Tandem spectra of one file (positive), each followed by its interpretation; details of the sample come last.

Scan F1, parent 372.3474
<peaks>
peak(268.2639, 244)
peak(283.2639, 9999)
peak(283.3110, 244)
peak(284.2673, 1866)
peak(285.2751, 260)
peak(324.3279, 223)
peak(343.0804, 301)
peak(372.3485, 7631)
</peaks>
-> Tentatively 2-hexadecanoyloxyethyl-(2-hydroxyethyl)-dimethylazanium, CCCCCCCCCCCCCCCC(=O)OCC[N+](C)(C)CCO or a related isomer (C22H46NO3, [M]+). Likely class: Organonitrogen compounds. (p = 0.59). Retention 374 s.
Possible structures for C22H46NO3 [M]+ (probability): 0.59 2-hexadecanoyloxyethyl-(2-hydroxyethyl)-dimethylazanium, CCCCCCCCCCCCCCCC(=O)OCC[N+](C)(C)CCO; 0.41 something else

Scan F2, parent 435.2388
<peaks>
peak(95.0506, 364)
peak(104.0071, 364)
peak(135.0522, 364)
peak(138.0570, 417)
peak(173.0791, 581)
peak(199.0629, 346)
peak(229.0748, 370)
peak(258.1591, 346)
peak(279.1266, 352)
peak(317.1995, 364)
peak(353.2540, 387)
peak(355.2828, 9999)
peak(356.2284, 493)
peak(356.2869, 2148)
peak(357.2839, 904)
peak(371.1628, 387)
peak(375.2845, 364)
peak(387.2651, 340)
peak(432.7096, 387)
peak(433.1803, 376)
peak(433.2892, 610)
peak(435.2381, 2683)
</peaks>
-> Likely 2-[2-(2-tridecoxyethoxy)ethoxy]ethyl hydrogen sulfate, CCCCCCCCCCCCCOCCOCCOCCOS(=O)(=O)O or a close isomer (C19H40O7S, [M+Na]+). (p = 0.72). Retention 378 s.
Possible structures for C19H40O7S [M+Na]+ (probability): 0.72 2-[2-(2-tridecoxyethoxy)ethoxy]ethyl hydrogen sulfate, CCCCCCCCCCCCCOCCOCCOCCOS(=O)(=O)O; 0.28 something else

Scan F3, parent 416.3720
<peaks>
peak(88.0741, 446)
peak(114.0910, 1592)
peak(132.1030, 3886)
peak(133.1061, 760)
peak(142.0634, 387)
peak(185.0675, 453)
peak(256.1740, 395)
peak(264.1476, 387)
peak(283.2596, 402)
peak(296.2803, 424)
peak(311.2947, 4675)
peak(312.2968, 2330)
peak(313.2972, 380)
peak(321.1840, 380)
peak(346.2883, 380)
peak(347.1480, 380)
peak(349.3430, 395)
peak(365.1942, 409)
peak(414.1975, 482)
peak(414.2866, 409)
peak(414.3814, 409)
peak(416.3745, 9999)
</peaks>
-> Ion formula probably C24H50NO4+. A better scan would help confirm this. (p = 0.64). Retention 394 s.

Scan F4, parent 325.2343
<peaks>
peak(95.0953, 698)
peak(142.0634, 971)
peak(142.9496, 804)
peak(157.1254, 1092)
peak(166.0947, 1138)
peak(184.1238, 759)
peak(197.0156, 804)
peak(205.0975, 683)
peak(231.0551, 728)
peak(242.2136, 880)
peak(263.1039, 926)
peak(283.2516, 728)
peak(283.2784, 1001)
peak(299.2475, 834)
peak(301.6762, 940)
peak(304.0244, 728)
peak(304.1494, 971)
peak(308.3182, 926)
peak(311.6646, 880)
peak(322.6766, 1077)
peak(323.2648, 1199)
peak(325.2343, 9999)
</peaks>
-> Ion formula probably C17H34NaO4+. This ion alone may not settle the call. Retention 395 s.

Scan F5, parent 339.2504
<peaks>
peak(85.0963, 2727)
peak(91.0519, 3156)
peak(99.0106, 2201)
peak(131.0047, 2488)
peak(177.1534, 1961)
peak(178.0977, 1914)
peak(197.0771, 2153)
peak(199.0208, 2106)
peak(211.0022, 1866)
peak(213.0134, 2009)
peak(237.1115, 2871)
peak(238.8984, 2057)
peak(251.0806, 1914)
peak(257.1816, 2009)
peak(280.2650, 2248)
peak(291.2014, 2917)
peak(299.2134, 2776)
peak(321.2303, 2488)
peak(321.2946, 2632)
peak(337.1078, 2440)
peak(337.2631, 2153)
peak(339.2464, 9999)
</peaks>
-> Ion formula probably C18H36NaO4+. This ion alone may not settle the call. Much of the strong signal is not assigned to this ion. Retention 418 s.

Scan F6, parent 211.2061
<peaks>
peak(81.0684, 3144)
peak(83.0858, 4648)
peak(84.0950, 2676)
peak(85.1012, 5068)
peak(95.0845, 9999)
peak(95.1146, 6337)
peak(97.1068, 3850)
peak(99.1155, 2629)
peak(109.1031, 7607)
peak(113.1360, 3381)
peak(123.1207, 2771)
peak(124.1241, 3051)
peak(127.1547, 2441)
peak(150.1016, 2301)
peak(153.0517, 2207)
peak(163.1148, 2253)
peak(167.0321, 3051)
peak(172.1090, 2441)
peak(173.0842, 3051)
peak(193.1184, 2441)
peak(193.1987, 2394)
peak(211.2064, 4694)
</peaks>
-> Ion formula probably C14H27O+. Much of the strong signal is not assigned to this ion. Retention 427 s.

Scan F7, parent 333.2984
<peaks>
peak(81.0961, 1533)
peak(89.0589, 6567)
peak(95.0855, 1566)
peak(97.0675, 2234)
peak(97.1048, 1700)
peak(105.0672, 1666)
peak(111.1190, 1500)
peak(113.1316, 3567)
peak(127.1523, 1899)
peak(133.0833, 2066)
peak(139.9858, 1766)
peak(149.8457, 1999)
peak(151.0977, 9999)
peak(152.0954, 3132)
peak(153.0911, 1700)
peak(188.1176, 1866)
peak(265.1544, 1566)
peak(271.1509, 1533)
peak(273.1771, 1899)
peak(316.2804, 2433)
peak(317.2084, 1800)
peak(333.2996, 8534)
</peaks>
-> Ion formula probably C19H41O4+. A better scan would help confirm this. Retention 428 s.

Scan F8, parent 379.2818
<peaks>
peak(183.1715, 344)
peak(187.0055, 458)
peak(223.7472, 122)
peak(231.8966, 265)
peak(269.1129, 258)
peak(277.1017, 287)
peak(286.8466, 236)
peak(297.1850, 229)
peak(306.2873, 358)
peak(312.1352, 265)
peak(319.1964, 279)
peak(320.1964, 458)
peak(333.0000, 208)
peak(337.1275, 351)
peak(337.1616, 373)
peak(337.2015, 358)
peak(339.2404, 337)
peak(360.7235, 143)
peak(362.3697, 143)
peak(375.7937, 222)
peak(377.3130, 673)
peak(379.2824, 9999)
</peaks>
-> Composition C21H40NaO4+; not identified further. This ion alone may not settle the call. Retention 450 s.

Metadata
Species: Homo sapiens
MS platform: maXis
Extract: ethanol-water (1:1)
Method: maXis Impact, ESI positive
Material: hand skin swab
Time: 4 months after first collection (Time2)
Title: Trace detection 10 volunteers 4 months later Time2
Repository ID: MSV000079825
